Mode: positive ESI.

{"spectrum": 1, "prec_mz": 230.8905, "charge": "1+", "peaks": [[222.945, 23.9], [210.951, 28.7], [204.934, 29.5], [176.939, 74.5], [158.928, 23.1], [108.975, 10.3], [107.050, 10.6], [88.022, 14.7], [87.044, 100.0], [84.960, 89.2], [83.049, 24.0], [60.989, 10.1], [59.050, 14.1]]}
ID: Likely inorganic or metal-containing ion. Estimated probability 0.80. Eluted at 0.2 min.

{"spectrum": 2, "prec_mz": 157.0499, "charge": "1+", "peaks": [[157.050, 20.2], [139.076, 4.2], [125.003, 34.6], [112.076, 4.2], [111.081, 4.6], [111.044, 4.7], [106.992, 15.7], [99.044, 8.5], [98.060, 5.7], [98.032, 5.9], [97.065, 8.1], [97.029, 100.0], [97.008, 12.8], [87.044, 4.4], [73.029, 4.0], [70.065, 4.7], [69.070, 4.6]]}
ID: Ion C7H9O4+, likely [M+H]+ of C7H8O4; structure open. Estimated probability 0.84. Eluted at 0.6 min.
Assigned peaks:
  157.050 = C7H9O4+ (precursor)
  111.044 = C6H7O2+ loss of CH2O2
  99.044 = C5H7O2+ loss of C2H2O2
  97.029 = C5H5O2+ loss of C2H4O2
  87.044 = C4H7O2+ loss of C3H2O2
  73.029 = C3H5O2+ loss of C4H4O2
  69.070 = C5H9+ loss of C2O4
Ranked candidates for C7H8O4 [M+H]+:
  [(2R)-4-methyl-5-oxo-2H-furan-2-yl] acetate, CC(=O)OC1C=C(C)C(=O)O1, p=18%
  4-carboxymethyl-3-methylbut-2-en-1,4-olide, CC1=CC(=O)OC1CC(=O)O, p=4%
  something else, p=78%

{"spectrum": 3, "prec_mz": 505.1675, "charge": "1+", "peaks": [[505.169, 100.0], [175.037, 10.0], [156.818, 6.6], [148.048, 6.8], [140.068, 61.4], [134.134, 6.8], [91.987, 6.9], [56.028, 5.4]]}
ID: Ion formula C23H30NaO11+; adduct and structure open. This scan alone may not settle the call. Eluted at 0.7 min.

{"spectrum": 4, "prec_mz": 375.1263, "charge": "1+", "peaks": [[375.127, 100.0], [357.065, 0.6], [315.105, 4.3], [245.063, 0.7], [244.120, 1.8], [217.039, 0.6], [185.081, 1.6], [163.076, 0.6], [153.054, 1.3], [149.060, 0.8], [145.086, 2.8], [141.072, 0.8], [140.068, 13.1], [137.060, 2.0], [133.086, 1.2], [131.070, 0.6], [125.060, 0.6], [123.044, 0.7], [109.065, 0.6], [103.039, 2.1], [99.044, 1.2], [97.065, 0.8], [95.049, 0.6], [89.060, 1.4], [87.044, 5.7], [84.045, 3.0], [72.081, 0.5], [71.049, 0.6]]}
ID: Tentative composition C14H24NaO10+. This scan alone may not settle the call. Estimated probability 0.70. Eluted at 1.6 min.
Assigned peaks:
  375.127 = C14H24NaO10+ (precursor)
  315.105 = C12H20NaO8+ loss of C2H4O2
  245.063 = C8H14NaO7+ loss of C6H10O3
  185.081 = C9H13O4+ loss of C5H11NaO6
  163.076 = C10H11O2+
  153.054 = C8H9O3+
  149.060 = C9H9O2+
  145.086 = C7H13O3+
  137.060 = C8H9O2+
  133.086 = C6H13O3+
  131.070 = C6H11O3+
  125.060 = C7H9O2+
  123.044 = C7H7O2+
  109.065 = C7H9O+
  103.039 = C4H7O3+
  99.044 = C5H7O2+
  97.065 = C6H9O+
  95.049 = C6H7O+
  89.060 = C4H9O2+
  87.044 = C4H7O2+
  71.049 = C4H7O+

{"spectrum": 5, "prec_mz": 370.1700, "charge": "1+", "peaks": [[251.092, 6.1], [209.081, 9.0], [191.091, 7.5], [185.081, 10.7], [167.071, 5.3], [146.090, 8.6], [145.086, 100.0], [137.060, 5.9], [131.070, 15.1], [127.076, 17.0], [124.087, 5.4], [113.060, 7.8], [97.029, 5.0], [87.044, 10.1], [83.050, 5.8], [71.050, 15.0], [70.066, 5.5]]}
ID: Ion C14H28NO10+, likely [M+NH4]+ of C14H24O10; structure open. This scan alone may not settle the call. Estimated probability 0.79. Eluted at 1.6 min.
Assigned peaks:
  251.092 = C13H15O5+ loss of CH13NO5
  209.081 = C11H13O4+ loss of C3H15NO6
  191.091 = C8H15O5+ loss of C6H13NO5
  185.081 = C9H13O4+ loss of C5H15NO6
  167.071 = C9H11O3+
  145.086 = C7H13O3+
  137.060 = C8H9O2+
  131.070 = C6H11O3+
  127.076 = C7H11O2+
  113.060 = C6H9O2+
  97.029 = C5H5O2+
  87.044 = C4H7O2+
  83.050 = C5H7O+
  71.050 = C4H7O+

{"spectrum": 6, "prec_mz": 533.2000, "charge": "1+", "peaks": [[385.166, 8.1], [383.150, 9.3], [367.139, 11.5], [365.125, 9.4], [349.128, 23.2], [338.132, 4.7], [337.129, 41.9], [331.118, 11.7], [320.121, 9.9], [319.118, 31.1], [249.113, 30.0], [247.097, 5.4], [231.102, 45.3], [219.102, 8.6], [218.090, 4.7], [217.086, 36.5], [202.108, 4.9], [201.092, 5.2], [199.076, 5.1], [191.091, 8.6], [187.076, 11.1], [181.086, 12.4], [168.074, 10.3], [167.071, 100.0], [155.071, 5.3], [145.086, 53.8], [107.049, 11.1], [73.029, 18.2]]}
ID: By mass alone: 155.071 C8H11O3+, 145.086 C7H13O3+, 107.049 C7H7O+, 73.029 C3H5O2+. Ranked ion formulas (unconfirmed): C27H33O11+, score 0.26. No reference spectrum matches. Eluted at 1.7 min.

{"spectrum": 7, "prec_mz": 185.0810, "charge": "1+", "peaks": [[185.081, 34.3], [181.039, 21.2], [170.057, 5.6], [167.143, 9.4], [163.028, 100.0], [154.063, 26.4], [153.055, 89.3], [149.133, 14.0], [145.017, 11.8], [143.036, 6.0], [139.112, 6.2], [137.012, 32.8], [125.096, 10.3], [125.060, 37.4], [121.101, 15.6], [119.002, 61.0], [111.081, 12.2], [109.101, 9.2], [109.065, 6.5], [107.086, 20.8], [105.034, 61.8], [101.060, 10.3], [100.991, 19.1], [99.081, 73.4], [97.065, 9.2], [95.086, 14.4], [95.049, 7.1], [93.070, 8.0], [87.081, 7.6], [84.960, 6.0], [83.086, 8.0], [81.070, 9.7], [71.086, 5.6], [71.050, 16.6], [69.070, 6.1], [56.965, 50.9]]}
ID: Ion C9H13O4+, likely [M+H]+ of C9H12O4; structure open. Estimated probability 0.99. Eluted at 2.4 min.
Assigned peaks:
  185.081 = C9H13O4+ (precursor)
  154.063 = C8H10O3+•
  153.055 = C8H9O3+ loss of CH4O
  125.060 = C7H9O2+ loss of C2H4O2
  111.081 = C7H11O+ loss of C2H2O3
  109.065 = C7H9O+ loss of C2H4O3
  107.086 = C8H11+ loss of CH2O4
  105.034 = C7H5O+ loss of C2H8O3
  101.060 = C5H9O2+ loss of C4H4O2
  99.081 = C6H11O+ loss of C3H2O3
  97.065 = C6H9O+ loss of C3H4O3
  95.086 = C7H11+ loss of C2H2O4
  95.049 = C6H7O+ loss of C3H6O3
  93.070 = C7H9+ loss of C2H4O4
  87.081 = C5H11O+ loss of C4H2O3
  83.086 = C6H11+ loss of C3H2O4
  81.070 = C6H9+ loss of C3H4O4
  71.086 = C5H11+ loss of C4H2O4
  71.050 = C4H7O+ loss of C5H6O3
  69.070 = C5H9+ loss of C4H4O4

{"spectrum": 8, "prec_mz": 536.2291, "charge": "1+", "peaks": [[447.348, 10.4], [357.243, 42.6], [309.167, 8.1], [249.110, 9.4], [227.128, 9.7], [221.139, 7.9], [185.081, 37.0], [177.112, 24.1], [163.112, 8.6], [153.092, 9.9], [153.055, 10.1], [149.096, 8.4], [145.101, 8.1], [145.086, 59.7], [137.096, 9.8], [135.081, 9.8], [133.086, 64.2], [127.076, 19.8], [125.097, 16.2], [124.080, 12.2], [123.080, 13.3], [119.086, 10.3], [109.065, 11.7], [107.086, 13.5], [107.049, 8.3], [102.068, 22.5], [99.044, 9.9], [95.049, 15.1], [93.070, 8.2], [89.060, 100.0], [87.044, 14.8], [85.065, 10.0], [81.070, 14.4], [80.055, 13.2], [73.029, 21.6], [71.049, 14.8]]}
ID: By mass alone: 163.112 C11H15O+, 145.101 C11H13+, 145.086 C7H13O3+, 135.081 C9H11O+, 133.086 C6H13O3+, 127.076 C7H11O2+, 119.086 C9H11+, 107.086 C8H11+, 107.049 C7H7O+, 93.070 C7H9+, 89.060 C4H9O2+, 87.044 C4H7O2+, 85.065 C5H9O+, 81.070 C6H9+, 73.029 C3H5O2+, 71.049 C4H7O+. Commonly read as 133.086 (polyethylene glycol unit), 89.060 (polyethylene glycol unit), though other structures fit. Ranked ion formulas (unconfirmed): C27H38NO8S+, score 0.09. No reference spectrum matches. Eluted at 2.6 min.

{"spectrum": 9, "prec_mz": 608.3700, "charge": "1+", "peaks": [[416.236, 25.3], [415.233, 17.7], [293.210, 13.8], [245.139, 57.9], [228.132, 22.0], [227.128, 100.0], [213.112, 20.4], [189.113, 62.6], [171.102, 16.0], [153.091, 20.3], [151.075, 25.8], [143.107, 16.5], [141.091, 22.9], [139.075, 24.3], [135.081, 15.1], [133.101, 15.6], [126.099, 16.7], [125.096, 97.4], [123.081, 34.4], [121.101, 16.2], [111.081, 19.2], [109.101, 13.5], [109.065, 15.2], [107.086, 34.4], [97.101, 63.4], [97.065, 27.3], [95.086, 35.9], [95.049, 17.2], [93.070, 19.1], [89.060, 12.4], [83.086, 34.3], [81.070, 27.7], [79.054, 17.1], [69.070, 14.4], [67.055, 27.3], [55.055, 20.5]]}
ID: By mass alone: 141.091 C8H13O2+, 133.101 C10H13+, 109.101 C8H13+, 107.086 C8H11+, 97.101 C7H13+, 97.065 C6H9O+, 95.086 C7H11+, 93.070 C7H9+, 89.060 C4H9O2+, 83.086 C6H11+, 81.070 C6H9+, 79.054 C6H7+, 69.070 C5H9+, 67.055 C5H7+, 55.055 C4H7+. No confident formula. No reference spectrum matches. Eluted at 3.2 min.

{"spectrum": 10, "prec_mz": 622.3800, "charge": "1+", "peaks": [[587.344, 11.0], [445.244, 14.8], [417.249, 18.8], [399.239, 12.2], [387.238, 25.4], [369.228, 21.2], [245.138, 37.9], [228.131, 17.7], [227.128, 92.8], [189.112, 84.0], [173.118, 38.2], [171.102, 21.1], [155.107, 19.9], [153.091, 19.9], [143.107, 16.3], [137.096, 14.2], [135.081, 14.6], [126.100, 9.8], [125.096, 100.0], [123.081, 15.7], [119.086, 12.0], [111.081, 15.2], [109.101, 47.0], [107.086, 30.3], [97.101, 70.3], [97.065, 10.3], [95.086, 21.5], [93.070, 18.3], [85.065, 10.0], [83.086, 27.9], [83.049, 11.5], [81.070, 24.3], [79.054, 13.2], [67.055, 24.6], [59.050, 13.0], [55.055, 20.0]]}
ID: Ion C30H56NO12+, likely [M+NH4]+ of C30H52O12; structure open. This scan alone may not settle the call. Estimated probability 0.76. Eluted at 3.4 min.
Assigned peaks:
  587.344 = C30H51O11+ loss of H2O + NH3
  445.244 = C22H37O9+ loss of C8H19NO3
  417.249 = C21H37O8+
  399.239 = C21H35O7+
  387.238 = C20H35O7+
  369.228 = C20H33O6+
  245.138 = C12H21O5+
  227.128 = C12H19O4+
  189.112 = C9H17O4+
  173.118 = C9H17O3+
  171.102 = C9H15O3+
  155.107 = C9H15O2+
  153.091 = C9H13O2+
  143.107 = C8H15O2+
  137.096 = C9H13O+
  135.081 = C9H11O+
  119.086 = C9H11+
  111.081 = C7H11O+
  109.101 = C8H13+
  107.086 = C8H11+
  97.101 = C7H13+
  97.065 = C6H9O+
  95.086 = C7H11+
  93.070 = C7H9+
  85.065 = C5H9O+
  83.086 = C6H11+
  83.049 = C5H7O+
  81.070 = C6H9+
  79.054 = C6H7+
  67.055 = C5H7+
  59.050 = C3H7O+
  55.055 = C4H7+

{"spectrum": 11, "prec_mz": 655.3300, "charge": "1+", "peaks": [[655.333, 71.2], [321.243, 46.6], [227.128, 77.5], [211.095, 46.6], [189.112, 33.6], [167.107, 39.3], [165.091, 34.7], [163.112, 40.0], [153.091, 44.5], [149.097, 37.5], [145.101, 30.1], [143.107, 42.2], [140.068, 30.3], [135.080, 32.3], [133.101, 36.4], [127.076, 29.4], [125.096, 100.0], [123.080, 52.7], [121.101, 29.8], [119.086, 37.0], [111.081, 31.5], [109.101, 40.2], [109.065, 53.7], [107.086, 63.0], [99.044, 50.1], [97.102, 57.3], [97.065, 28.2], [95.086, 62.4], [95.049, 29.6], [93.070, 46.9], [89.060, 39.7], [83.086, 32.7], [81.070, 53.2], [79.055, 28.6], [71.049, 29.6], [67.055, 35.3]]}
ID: Tentative composition C31H52NaO13+. Eluted at 3.5 min.
Assigned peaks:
  655.333 = C31H52NaO13+ (precursor)
  321.243 = C20H33O3+
  227.128 = C12H19O4+
  211.095 = C9H16NaO4+
  189.112 = C9H17O4+
  167.107 = C10H15O2+
  165.091 = C10H13O2+
  163.112 = C11H15O+
  153.091 = C9H13O2+
  149.097 = C10H13O+
  145.101 = C11H13+
  143.107 = C8H15O2+
  135.080 = C9H11O+
  133.101 = C10H13+
  127.076 = C7H11O2+
  119.086 = C9H11+
  111.081 = C7H11O+
  109.101 = C8H13+
  109.065 = C7H9O+
  107.086 = C8H11+
  99.044 = C5H7O2+
  97.102 = C7H13+
  97.065 = C6H9O+
  95.086 = C7H11+
  95.049 = C6H7O+
  93.070 = C7H9+
  89.060 = C4H9O2+
  83.086 = C6H11+
  81.070 = C6H9+
  79.055 = C6H7+
  71.049 = C4H7O+
  67.055 = C5H7+

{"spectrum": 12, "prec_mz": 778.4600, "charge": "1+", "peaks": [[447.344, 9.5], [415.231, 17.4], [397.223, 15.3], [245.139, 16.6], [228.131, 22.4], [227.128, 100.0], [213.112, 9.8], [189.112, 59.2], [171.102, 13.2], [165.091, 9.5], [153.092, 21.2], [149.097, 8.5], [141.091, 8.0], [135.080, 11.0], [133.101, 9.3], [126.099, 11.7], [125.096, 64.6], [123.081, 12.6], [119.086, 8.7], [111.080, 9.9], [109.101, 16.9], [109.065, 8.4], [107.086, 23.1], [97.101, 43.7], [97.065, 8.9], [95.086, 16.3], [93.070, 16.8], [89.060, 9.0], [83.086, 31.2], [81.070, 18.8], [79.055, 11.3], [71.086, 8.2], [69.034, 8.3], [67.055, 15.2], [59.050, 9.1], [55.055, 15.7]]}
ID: By mass alone: 149.097 C10H13O+, 133.101 C10H13+, 119.086 C9H11+, 109.101 C8H13+, 107.086 C8H11+, 97.101 C7H13+, 95.086 C7H11+, 93.070 C7H9+, 89.060 C4H9O2+, 83.086 C6H11+, 81.070 C6H9+, 79.055 C6H7+, 71.086 C5H11+, 69.034 C4H5O+, 67.055 C5H7+, 59.050 C3H7O+, 55.055 C4H7+. No confident formula. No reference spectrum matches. Eluted at 4.0 min.

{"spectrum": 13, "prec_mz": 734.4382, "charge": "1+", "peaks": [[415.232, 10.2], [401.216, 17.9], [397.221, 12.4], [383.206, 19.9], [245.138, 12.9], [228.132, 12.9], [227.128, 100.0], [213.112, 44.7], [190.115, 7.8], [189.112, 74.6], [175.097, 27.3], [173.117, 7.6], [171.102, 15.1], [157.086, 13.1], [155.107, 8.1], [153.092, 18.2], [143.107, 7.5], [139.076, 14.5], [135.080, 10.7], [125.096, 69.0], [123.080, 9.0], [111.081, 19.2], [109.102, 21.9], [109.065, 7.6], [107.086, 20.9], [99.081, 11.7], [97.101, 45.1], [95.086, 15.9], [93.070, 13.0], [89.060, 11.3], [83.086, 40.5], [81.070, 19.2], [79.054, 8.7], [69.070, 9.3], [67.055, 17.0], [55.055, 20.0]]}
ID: By mass alone: 171.102 C9H15O3+, 109.102 C8H13+, 107.086 C8H11+, 97.101 C7H13+, 95.086 C7H11+, 93.070 C7H9+, 89.060 C4H9O2+, 83.086 C6H11+, 81.070 C6H9+, 79.054 C6H7+, 69.070 C5H9+, 67.055 C5H7+, 55.055 C4H7+. Ranked ion formulas (unconfirmed): C40H65NO9P+, score 0.16. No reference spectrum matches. Eluted at 4.1 min.

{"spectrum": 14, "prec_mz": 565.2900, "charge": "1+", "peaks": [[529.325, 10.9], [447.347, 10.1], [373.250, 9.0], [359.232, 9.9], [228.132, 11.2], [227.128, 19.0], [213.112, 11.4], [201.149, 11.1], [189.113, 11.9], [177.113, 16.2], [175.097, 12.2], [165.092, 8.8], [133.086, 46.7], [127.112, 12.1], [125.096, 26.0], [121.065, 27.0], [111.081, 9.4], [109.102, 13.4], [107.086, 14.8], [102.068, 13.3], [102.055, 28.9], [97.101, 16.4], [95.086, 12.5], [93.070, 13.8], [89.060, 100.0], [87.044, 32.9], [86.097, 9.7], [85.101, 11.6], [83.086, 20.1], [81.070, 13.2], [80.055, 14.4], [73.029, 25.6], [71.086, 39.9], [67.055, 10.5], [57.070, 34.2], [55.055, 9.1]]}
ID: By mass alone: 133.086 C6H13O3+, 127.112 C8H15O+, 111.081 C7H11O+, 109.102 C8H13+, 107.086 C8H11+, 102.055 C4H8NO2+, 97.101 C7H13+, 95.086 C7H11+, 93.070 C7H9+, 89.060 C4H9O2+, 87.044 C4H7O2+, 86.097 C5H12N+, 85.101 C6H13+, 83.086 C6H11+, 81.070 C6H9+, 73.029 C3H5O2+, 71.086 C5H11+, 67.055 C5H7+, 57.070 C4H9+, 55.055 C4H7+. Commonly read as 133.086 (polyethylene glycol unit), 89.060 (polyethylene glycol unit), though other structures fit. No confident formula. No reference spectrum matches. Eluted at 4.2 min.

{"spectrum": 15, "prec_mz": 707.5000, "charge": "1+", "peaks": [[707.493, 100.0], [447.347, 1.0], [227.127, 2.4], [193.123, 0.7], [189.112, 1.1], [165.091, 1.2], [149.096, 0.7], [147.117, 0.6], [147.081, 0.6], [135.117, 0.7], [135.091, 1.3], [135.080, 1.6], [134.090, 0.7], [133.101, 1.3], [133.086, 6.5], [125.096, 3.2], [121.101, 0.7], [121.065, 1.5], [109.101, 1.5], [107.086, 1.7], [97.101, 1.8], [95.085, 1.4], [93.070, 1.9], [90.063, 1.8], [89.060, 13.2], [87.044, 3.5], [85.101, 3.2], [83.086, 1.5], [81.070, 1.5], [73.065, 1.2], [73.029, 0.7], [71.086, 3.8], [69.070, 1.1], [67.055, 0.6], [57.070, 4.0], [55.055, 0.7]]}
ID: By mass alone: 135.117 C10H15+, 133.101 C10H13+, 121.065 C8H9O+, 109.101 C8H13+, 107.086 C8H11+, 97.101 C7H13+, 95.085 C7H11+, 93.070 C7H9+, 89.060 C4H9O2+, 87.044 C4H7O2+, 85.101 C6H13+, 83.086 C6H11+, 81.070 C6H9+, 73.065 C4H9O+, 73.029 C3H5O2+, 71.086 C5H11+, 69.070 C5H9+, 57.070 C4H9+, 55.055 C4H7+. Commonly read as 89.060 (polyethylene glycol unit), though other structures fit. No confident formula. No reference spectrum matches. Eluted at 4.5 min.

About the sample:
Sample origin: Homo sapiens
MS platform: Q Exactive
Extract: ethanol-water (9:1)
Method: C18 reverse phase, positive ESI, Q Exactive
Material: arm skin swab
Time: day 1
